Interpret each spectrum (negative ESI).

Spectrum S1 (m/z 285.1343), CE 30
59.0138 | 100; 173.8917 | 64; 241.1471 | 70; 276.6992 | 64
Best ion formula, uncertain: C14H21O6-. The spectrum may be mixed. tR 1780 s.

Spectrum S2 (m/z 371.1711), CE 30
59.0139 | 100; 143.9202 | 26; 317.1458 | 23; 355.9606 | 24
Best ion formula, uncertain: C18H27O8-. The spectrum may be mixed. tR 1780 s.
Peaks:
  59.0139 = C2H3O2-

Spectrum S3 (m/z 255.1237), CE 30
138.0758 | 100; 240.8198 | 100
Composition C13H19O5-; not identified further. A better scan would help confirm this. The spectrum may be mixed. tR 1780 s.

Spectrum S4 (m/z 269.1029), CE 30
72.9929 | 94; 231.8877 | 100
Best ion formula, uncertain: C13H17O6-. This ion alone may not settle the call. The spectrum may be mixed. tR 1780 s.

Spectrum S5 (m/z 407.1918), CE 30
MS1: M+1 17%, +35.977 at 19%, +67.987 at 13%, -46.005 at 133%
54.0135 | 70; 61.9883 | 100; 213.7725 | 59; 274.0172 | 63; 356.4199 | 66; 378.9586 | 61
Best ion formula, uncertain: C18H31O10-. A better scan would help confirm this. Some main peaks are unassigned, so the spectrum may be mixed. tR 1780 s.

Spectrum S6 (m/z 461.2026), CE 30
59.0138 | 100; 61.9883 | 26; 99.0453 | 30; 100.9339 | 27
Best ion formula, uncertain: C21H33O11-. The spectrum may be mixed. tR 1780 s.
Peaks:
  59.0138 = C2H3O2-
  99.0453 = C5H7O2-

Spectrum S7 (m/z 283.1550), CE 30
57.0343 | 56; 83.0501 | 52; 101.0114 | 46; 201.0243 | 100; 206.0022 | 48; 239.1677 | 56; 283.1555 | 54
Composition C15H23O5-; not identified further. A better scan would help confirm this. The spectrum may be mixed. tR 1780 s.

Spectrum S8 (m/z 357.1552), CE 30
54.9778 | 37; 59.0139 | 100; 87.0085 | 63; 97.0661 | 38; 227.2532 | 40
Best ion formula, uncertain: C17H25O8-. The spectrum may be mixed. tR 1780 s.
Peaks:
  59.0139 = C2H3O2-
  87.0085 = C3H3O3-
  97.0661 = C6H9O-

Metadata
Organism or sample type: Caenorhabditis elegans
Instrument: Thermo Orbitrap ID-X Tribrid
Study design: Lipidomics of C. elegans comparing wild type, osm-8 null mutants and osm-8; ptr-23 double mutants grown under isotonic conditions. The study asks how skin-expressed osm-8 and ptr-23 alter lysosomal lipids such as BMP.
This injection: material: whole worms (day 1 adults); medium: NGM plates with OP50, 51 mM NaCl; time: day 1 adult; genotype: wild type; method: negative mode lipidomics, C18
Study: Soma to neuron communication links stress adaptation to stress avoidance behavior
